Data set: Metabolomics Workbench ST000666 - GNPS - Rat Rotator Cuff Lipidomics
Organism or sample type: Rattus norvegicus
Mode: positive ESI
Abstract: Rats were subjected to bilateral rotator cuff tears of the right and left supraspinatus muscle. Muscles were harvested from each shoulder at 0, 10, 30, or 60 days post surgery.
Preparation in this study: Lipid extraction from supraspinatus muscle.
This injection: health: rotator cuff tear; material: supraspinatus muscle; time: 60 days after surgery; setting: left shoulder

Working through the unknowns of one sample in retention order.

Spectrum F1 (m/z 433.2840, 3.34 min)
173.0828:1
187.0954:1
188.1064:6 [C12H14NO+]
195.0352:2
202.1225:1 [C13H16NO+]
203.1176:3 [C12H15N2O+]
214.1235:1 [C14H16NO+]
215.1295:1
216.1376:12 [C14H18NO+]
231.1487:7 [C14H19N2O+]
238.0849:1 [C15H12NO2+]
238.9998:3
239.0868:1
258.1847:1 [C17H24NO+]
317.1636:1 [C21H21N2O+]
332.1627:1 [C22H22NO2+]
333.1609:2 [C21H21N2O2+]
335.1784:1
347.1764:1 [C22H23N2O2+ (loss of C6H14)]
349.1909:2 [C22H25N2O2+ (loss of C6H12)]
361.1927:2 [C23H25N2O2+ (loss of C5H12)]
362.2016:1
372.1942:1
373.2275:1 [C25H29N2O+ (loss of C3H8O)]
375.2074:12 [C24H27N2O2+ (loss of C4H10)]
376.2245:1 [C25H30NO2+ (loss of C3H7N)]
377.2239:8 [C24H29N2O2+ (loss of C4H8)]
388.2142:1
389.2250:1 [C25H29N2O2+ (loss of C3H8)]
391.2481:1
401.2371:1
403.2410:1 [C26H31N2O2+ (loss of C2H6)]
416.2600:3 [C28H34NO2+ (loss of NH3)]
417.2572:1 [C27H33N2O2+ (loss of CH4)]
418.2601:4
433.2852:100 [precursor]
What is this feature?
[M+H]+ of C28H36N2O2; best candidate, uncertain: CCOc1ccc2c(c1)C(C)=CC(C)(C)N2c1cc(OCC)cc2c1NC(C)(C)C=C2C. Confidence 0.70.
Chance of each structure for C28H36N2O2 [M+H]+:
- CCOc1ccc2c(c1)C(C)=CC(C)(C)N2c1cc(OCC)cc2c1NC(C)(C)C=C2C (0.70)
- not listed (0.30)

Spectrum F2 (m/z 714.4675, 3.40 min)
184.0733:20 [C5H15NO4P+]
467.3610:1
534.3878:4
552.3056:1
552.4025:45
672.1356:3
679.4545:1
696.4318:2
696.4855:1
712.2213:1
714.4706:100 [precursor]
Identity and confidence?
Tentatively the lipid PS O-32:4 (C38H68NO9P, [M+H]+). Confidence 0.51.

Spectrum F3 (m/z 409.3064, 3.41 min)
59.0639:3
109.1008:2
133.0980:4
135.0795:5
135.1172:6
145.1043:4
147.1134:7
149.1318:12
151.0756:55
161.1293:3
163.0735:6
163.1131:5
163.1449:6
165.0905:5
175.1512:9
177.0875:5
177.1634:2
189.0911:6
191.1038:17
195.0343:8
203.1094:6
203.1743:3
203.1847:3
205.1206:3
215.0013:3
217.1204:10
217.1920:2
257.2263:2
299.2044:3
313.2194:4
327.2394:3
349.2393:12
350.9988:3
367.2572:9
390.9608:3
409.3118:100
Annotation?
Small ions: 163.1131 C11H15O+, 135.1172 C10H15+.
